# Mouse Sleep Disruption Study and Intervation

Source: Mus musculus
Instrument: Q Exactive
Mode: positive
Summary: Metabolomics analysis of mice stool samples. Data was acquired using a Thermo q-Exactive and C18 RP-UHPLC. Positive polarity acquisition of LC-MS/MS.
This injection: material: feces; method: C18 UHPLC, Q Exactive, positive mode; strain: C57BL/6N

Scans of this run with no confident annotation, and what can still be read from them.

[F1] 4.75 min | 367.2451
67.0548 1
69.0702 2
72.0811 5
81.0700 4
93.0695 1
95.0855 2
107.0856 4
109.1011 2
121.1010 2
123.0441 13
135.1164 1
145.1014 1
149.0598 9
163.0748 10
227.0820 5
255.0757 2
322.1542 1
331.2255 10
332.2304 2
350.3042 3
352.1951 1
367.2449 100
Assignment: Neutral losses: 2 H2O to 331.2255. Best ion formula, uncertain: C19H36NaO5+. Another ion of the same compound would help confirm this. Estimated probability 0.85.

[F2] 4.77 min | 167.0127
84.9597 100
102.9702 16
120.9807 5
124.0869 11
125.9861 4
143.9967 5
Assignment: Reads as inorganic or metal-containing ion. Estimated probability 0.80.

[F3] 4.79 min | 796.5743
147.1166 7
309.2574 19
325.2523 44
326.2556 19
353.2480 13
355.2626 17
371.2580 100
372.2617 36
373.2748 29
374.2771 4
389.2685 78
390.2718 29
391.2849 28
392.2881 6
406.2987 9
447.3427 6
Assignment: Best ion formula, uncertain: C48H78NO8+. Estimated probability 0.61.
Possible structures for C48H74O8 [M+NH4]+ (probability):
  CC(CCC(=O)O)C1CCC2C3CCC4CC(OC(=O)CCC(C)C5CCC6C7C(O)CC8CC(O)CCC8(C)C7CC(=O)C56C)CCC4(C)C3CC(=O)C12C (in silico): 13%
  something else: 87%

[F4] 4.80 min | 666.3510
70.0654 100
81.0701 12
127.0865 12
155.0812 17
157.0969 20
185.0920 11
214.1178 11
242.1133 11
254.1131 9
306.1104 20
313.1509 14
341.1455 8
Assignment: Best ion formula, uncertain: C32H52N5O8S+. Estimated probability 0.51.

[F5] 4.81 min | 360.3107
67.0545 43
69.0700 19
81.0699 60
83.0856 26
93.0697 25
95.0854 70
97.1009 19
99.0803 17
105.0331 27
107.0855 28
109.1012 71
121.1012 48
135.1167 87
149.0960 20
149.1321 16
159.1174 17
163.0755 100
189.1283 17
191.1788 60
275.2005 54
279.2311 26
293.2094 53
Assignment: Ion C20H42NO4+, likely [M+NH4]+ of C20H38O4; structure open. This scan alone may not settle the call. Estimated probability 0.74.

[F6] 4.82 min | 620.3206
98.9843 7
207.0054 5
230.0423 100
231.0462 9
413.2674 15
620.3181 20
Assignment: Ranked ion formulas (unconfirmed): C34H47NNaO8+ 0.09. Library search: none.

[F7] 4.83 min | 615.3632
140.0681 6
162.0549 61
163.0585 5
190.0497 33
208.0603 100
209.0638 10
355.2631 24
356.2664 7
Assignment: Best ion formula, uncertain: C34H51N2O8+. Likely class: Steroids and steroid derivatives. Estimated probability 0.65.

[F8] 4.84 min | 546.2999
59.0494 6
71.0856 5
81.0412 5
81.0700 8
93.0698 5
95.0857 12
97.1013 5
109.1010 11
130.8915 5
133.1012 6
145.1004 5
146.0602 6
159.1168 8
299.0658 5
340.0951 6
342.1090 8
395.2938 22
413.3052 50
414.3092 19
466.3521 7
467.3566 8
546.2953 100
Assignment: Fragments with one fitting formula: 159.1168 C12H15+, 145.1004 C11H13+, 133.1012 C10H13+, 109.1010 C8H13+, 95.0857 C7H11+, 93.0698 C7H9+, 81.0700 C6H9+, 59.0494 C3H7O+. No confident formula. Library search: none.

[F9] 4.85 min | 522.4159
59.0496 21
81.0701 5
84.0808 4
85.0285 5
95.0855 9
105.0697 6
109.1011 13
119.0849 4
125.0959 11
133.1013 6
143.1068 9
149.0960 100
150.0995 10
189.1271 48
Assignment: Fragments with one fitting formula: 143.1068 C8H15O2+, 133.1013 C10H13+, 109.1011 C8H13+, 105.0697 C8H9+, 95.0855 C7H11+, 81.0701 C6H9+, 59.0496 C3H7O+. Ranked ion formulas (unconfirmed): C31H56NO5+ 0.67. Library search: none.

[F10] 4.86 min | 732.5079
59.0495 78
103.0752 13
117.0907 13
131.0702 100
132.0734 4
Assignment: Fragments with one fitting formula: 59.0495 C3H7O+. Ranked ion formulas (unconfirmed): C35H74NO14+ 0.32. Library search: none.

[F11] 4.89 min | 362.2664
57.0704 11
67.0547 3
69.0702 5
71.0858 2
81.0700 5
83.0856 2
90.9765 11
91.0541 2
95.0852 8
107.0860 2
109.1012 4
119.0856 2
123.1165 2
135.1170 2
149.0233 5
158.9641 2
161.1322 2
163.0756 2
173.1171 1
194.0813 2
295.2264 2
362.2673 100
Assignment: Ion C20H37NNaO3+, likely [M+Na]+ of C20H37NO3; structure open. Estimated probability 0.71.

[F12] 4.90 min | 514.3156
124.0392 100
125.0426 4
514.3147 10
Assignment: [M+H]+ of C30H43NO6; a weak lead is CC(CCC(=O)O)C1CCC2C3C(O)CC4CC(OC(=O)c5ccncc5)CCC4(C)C3CC(O)C12C or something close to it. Likely class: Steroids and steroid derivatives. Estimated probability 0.51.
Possible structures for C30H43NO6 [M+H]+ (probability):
  CC(CCC(=O)O)C1CCC2C3C(O)CC4CC(OC(=O)c5ccncc5)CCC4(C)C3CC(O)C12C: 40%
  CC(CCC(=O)O)C1CCC2C3C(O)CC4CC(OC(=O)c5cccnc5)CCC4(C)C3CC(O)C12C (in silico): 6%
  something else: 54%

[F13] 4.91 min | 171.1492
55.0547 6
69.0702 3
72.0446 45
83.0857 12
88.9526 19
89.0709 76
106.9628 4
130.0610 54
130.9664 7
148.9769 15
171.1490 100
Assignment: Likely 3-Cyclohexyl-1,1-dimethylurea, CN(C)C(=O)NC1CCCCC1 (C9H18N2O, [M+H]+). Estimated probability 0.74.
Possible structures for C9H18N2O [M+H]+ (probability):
  3-Cyclohexyl-1,1-dimethylurea, CN(C)C(=O)NC1CCCCC1: 74%
  something else: 26%

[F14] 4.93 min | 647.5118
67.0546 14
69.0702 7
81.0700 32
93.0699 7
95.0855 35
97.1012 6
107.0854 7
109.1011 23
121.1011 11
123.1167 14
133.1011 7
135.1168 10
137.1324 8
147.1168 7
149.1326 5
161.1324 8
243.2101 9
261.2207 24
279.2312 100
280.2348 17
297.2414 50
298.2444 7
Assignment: Best ion formula, uncertain: C36H71O9+. Another ion of the same compound would help confirm this. Estimated probability 0.54.

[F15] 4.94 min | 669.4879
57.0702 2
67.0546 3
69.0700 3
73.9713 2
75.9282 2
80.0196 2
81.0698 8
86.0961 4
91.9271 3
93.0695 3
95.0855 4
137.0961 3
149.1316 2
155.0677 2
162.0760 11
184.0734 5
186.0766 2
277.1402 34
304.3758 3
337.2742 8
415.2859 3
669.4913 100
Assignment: Fragments with one fitting formula: 149.1316 C11H17+, 95.0855 C7H11+, 93.0695 C7H9+, 86.0961 C5H12N+, 81.0698 C6H9+, 69.0700 C5H9+, 67.0546 C5H7+, 57.0702 C4H9+. No confident formula. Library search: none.

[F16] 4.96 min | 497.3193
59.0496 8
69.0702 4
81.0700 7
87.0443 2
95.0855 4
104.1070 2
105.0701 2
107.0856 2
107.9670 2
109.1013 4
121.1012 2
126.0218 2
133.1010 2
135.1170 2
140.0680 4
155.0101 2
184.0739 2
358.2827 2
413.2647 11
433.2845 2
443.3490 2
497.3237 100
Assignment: Best ion formula, uncertain: C29H46NaO5+. This scan alone may not settle the call. Estimated probability 0.66.

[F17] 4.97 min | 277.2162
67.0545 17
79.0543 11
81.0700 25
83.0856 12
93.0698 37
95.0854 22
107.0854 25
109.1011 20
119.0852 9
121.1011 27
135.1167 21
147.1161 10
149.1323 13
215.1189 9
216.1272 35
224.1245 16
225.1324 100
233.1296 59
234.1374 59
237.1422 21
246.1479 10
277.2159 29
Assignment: Composition C18H29O2+; not identified further. Much of the strong signal is not assigned to this ion.

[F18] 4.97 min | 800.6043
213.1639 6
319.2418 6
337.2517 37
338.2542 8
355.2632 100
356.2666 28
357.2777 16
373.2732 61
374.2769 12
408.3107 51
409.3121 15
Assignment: Best ion formula, uncertain: C48H82NO8+. Another ion of the same compound would help confirm this. Estimated probability 0.67.

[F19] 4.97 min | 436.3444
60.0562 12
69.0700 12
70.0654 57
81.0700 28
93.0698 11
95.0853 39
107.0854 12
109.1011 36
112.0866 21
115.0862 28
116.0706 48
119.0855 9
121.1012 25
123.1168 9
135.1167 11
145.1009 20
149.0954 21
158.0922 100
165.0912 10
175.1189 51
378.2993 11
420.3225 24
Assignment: Best ion formula, uncertain: C26H46NO4+. This scan alone may not settle the call. Estimated probability 0.83.

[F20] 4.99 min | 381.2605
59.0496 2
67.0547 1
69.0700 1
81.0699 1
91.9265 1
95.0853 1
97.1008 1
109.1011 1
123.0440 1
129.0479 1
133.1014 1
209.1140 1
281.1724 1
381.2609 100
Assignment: Best ion formula, uncertain: C22H37O5+. This scan alone may not settle the call. Estimated probability 0.73.
Possible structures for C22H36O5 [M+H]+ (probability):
  CC(=O)OC1C(O)C(C)=C(CCC(C)CC(=O)O)C2(C)CCCC(C)(C)C12: 28%
  something else: 72%

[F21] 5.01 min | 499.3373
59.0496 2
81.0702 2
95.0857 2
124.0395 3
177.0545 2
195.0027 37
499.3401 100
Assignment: Best ion formula, uncertain: C31H47O5+. This scan alone may not settle the call.

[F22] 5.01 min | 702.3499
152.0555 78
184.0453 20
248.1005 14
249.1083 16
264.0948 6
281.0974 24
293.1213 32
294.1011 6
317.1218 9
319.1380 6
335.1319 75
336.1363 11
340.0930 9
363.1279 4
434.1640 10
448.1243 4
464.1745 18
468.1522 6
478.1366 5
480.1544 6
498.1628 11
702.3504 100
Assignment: Ion C33H53N5NaO8S+, likely [M+Na]+ of C33H53N5O8S; structure open. Estimated probability 0.76.
